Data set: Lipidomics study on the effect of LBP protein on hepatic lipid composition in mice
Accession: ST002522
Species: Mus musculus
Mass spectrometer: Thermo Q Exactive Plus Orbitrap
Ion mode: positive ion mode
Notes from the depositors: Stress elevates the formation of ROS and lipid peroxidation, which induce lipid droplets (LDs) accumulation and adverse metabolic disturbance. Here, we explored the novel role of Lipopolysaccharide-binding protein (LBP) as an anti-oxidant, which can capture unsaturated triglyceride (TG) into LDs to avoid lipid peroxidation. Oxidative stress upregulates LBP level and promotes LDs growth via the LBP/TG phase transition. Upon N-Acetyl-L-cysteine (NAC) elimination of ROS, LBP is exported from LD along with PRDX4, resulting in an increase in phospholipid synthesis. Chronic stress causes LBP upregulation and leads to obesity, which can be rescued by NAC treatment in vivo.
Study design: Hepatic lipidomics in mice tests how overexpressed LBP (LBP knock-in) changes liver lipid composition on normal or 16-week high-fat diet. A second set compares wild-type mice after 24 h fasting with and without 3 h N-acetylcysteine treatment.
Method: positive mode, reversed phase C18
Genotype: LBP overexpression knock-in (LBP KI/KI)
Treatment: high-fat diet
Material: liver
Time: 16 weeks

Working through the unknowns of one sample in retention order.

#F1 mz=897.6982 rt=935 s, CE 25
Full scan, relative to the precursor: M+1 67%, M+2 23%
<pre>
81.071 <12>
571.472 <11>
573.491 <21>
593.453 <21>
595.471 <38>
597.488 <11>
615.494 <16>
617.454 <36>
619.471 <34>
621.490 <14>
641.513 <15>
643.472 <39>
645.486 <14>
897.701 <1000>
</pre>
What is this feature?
The ion is C57H94NaO6+. This ion alone may not settle the call.

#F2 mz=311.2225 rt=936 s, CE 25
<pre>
81.071 <548> = C6H9+
95.086 <678> = C7H11+
109.102 <490> = C8H13+
121.102 <381> = C9H13+
123.118 <341> = C9H15+
135.117 <365> = C10H15+
141.128 <351>
142.939 <834>
164.921 <466>
233.228 <337> = C17H29+ loss of CH2O4
275.202 <872> = C18H27O2+ loss of 2 H2O
279.233 <738>
293.211 <1000>
311.222 <353> = C18H31O4+ (precursor)
</pre>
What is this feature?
The ion is C18H31O4+. Confidence 0.98. The spectrum may be mixed.

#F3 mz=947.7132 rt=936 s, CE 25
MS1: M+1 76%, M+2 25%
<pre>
81.071 <26> = C6H9+
95.086 <24> = C7H11+
97.102 <18> = C7H13+
109.102 <23> = C8H13+
121.102 <20> = C9H13+
597.493 <23> = C39H65O4+
601.521 <21> = C37H70NaO4+
619.472 <56>
643.475 <45> = C41H64NaO4+
645.489 <18> = C41H66NaO4+
665.454 <25>
669.481 <24>
693.493 <21>
947.714 <1000> = C61H96NaO6+ (precursor)
</pre>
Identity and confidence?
The ion is C61H96NaO6+. Likely class: Glycerolipids. This scan alone may not settle the call. Confidence 0.93.

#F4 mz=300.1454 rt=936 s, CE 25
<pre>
75.034 <14>
81.071 <13> = C6H9+
89.060 <26> = C4H9O2+
106.066 <12> = C7H8N+
109.102 <11> = C8H13+
124.996 <9>
133.087 <28> = C6H13O3+
228.186 <10>
233.807 <9>
247.171 <16>
283.183 <19>
300.145 <1000> = C14H22NO6+ (precursor)
</pre>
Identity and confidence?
Best ion formula, uncertain: C14H22NO6+. This spectrum alone may not be enough to confirm it. Confidence 0.77.

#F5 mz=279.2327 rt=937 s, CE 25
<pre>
80.949 <469>
81.071 <351> = C6H9+
93.071 <132> = C7H9+
95.086 <357> = C7H11+
107.086 <106> = C8H11+
109.102 <261> = C8H13+
121.102 <203> = C9H13+
123.117 <167> = C9H15+
135.118 <128> = C10H15+
149.024 <1000>
219.057 <150>
243.212 <128> = C18H27+ loss of 2 H2O
261.221 <263>
279.232 <914> = C18H31O2+ (precursor)
</pre>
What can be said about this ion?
The ion is C18H31O2+. Confidence 1.00. The spectrum may be mixed.

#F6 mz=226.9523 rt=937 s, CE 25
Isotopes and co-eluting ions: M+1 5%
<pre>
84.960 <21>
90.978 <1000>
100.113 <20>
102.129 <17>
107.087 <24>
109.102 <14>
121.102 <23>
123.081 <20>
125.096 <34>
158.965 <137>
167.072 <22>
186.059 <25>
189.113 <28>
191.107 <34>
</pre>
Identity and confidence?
Probably not a sample metabolite as such: salt cluster ion, C3HO4F3Na3+. Confidence 0.97.

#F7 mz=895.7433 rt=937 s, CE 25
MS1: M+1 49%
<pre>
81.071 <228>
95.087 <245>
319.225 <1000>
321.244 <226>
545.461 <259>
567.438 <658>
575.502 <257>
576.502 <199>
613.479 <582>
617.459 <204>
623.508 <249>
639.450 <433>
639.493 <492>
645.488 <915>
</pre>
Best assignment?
The ion is C55H100NaO7+. This scan alone may not settle the call.

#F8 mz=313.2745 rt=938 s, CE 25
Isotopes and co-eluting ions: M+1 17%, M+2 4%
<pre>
81.071 <193> = C6H9+
83.086 <198> = C6H11+
85.102 <140> = C6H13+
90.977 <112>
95.086 <288> = C7H11+
97.102 <190> = C7H13+
109.102 <212> = C8H13+
111.117 <111> = C8H15+
123.117 <121> = C9H15+
217.196 <158>
271.227 <524>
277.215 <121>
295.228 <170>
313.275 <1000> = C19H37O3+ (precursor)
</pre>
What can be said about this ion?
The ion is C19H37O3+. May be an in-source fragment. Confidence 0.99.
